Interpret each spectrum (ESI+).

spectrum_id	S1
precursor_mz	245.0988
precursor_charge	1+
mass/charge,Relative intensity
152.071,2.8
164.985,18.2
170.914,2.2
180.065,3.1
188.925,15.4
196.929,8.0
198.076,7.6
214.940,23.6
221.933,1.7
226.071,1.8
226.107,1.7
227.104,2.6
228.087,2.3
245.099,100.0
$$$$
Tentative composition C9H18NaO6+. Another ion of the same compound would help confirm this. Elutes at 2.0 min.

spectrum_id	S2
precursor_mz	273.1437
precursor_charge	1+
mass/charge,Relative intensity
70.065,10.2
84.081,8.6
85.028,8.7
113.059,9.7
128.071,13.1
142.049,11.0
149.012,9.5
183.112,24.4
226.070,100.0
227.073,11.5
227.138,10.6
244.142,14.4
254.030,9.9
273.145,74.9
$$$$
Tentative composition C12H21N2O5+. A better scan would help confirm this. Elutes at 2.1 min.

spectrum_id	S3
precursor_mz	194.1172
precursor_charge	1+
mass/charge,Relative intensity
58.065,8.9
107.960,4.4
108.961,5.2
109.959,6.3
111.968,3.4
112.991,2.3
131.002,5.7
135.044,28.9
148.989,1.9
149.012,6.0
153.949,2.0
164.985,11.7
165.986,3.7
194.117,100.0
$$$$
Tentative composition C11H16NO2+. Elutes at 2.1 min.

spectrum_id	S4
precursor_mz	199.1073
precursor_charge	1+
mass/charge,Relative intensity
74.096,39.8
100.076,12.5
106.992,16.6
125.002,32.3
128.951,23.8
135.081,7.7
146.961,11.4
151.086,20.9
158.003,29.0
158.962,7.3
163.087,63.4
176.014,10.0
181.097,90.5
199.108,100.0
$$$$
Ion C9H15N2O3+, likely [M+H]+ of C9H14N2O3; structure open. Estimated probability 0.75. Elutes at 2.1 min.
Peak formulas, by exact mass: 74.096: C4H12N+ loss of C5H3NO3; 100.076: C5H10NO+ loss of C4H5NO2; 151.086: C8H11N2O+ loss of CH4O2; 163.087: C9H11N2O+ loss of 2 H2O; 181.097: C9H13N2O2+ loss of H2O; 199.108: precursor
Chance of each structure for C9H14N2O3 [M+H]+: 29% 2-Methyl-3-(2',3',4'-trihydroxybutyl)pyrazine, Cc1nccnc1CC(O)C(O)CO; 4% OCCc1cnc(CCO)c(CO)n1 (in silico); 67% other

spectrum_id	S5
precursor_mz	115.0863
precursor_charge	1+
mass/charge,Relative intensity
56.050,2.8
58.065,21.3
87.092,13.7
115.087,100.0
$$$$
Tentatively 1,3-Dimethyl-2-imidazolidinone, CN1CCN(C)C1=O (C5H10N2O, [M+H]+). Estimated probability 0.68. Elutes at 2.1 min.
Peak formulas, by exact mass: 56.050: C3H6N+ loss of C2H5NO; 58.065: C3H8N+ loss of C2H3NO; 87.092: C4H11N2+ loss of CO; 115.087: precursor
Chance of each structure for C5H10N2O [M+H]+: 68% 1,3-Dimethyl-2-imidazolidinone, CN1CCN(C)C1=O; 7% 1-methylpiperazin-2-one, CN1CCNCC1=O; 25% other

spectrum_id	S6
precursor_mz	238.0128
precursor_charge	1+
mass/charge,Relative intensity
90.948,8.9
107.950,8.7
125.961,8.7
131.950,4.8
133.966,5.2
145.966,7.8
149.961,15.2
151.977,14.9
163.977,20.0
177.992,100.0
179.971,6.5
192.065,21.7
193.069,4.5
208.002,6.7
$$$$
Likely inorganic or metal-containing ion. Estimated probability 0.80. Elutes at 2.1 min.

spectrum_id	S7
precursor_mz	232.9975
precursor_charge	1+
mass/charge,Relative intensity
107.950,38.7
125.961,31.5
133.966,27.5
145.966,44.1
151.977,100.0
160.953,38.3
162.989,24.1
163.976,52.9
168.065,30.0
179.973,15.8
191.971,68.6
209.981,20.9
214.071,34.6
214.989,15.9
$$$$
Likely inorganic or metal-containing ion. Estimated probability 0.80. Elutes at 2.0 min.

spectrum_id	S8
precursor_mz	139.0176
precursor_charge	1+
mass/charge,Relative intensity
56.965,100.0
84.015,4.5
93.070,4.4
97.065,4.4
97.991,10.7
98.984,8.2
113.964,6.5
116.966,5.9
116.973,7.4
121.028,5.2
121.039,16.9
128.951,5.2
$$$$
Likely calcium adduct ion: CaC4H7N2O+. Estimated probability 0.92. Elutes at 2.1 min.

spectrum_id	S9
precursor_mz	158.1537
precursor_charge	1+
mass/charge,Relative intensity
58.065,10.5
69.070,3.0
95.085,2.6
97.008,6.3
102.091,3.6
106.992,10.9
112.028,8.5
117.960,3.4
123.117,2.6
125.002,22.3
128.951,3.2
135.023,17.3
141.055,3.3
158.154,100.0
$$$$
Tentative composition C9H20NO+. A better scan would help confirm this. Elutes at 2.1 min.

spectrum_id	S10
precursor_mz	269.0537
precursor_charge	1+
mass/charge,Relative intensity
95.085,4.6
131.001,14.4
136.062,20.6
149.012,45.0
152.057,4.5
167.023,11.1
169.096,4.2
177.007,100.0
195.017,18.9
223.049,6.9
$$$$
Likely metal adduct ion. A better scan would help confirm this. Estimated probability 0.75. Elutes at 2.1 min.

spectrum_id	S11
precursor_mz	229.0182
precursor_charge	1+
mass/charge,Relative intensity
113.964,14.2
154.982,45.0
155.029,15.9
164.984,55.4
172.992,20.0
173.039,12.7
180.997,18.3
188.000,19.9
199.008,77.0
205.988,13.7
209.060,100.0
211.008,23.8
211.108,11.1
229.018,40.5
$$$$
Likely iron adduct ion: FeC5H17O4S+. A better scan would help confirm this. Estimated probability 0.87. Elutes at 2.1 min.

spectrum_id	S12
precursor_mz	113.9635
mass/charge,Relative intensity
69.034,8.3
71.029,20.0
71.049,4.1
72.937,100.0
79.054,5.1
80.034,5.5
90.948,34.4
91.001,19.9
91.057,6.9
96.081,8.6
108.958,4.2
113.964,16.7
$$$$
Likely iron adduct ion: FeC2H4NO+. Estimated probability 0.97. Elutes at 2.1 min.

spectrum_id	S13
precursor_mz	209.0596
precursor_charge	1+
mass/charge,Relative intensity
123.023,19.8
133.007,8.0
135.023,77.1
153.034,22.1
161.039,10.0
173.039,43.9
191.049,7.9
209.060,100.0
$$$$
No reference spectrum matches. Tentative formulas, best first: C14H9O2+ 0.87. Precursor loses H2O to 191.049, 2 H2O to 173.039. Elutes at 2.1 min.

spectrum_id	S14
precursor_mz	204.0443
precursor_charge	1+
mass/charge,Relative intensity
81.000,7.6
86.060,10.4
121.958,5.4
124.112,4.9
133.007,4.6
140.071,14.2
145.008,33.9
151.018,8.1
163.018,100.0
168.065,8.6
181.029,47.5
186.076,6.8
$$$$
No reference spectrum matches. Formula: undetermined. Small ions: 86.060 C4H8NO+. Elutes at 2.1 min.

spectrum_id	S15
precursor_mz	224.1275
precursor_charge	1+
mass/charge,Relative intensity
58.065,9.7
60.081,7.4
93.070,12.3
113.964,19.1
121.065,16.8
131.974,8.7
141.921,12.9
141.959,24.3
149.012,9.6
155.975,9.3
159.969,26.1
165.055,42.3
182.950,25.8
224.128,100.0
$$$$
Tentative composition C12H18NO3+. A better scan would help confirm this. Elutes at 2.1 min.

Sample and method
Species: Equus quagga boehmi
Acquired on: Q Exactive
Material: feces
Method: LC-MS/MS, Q Exactive, DDA
Extract: 50% methanol
Title: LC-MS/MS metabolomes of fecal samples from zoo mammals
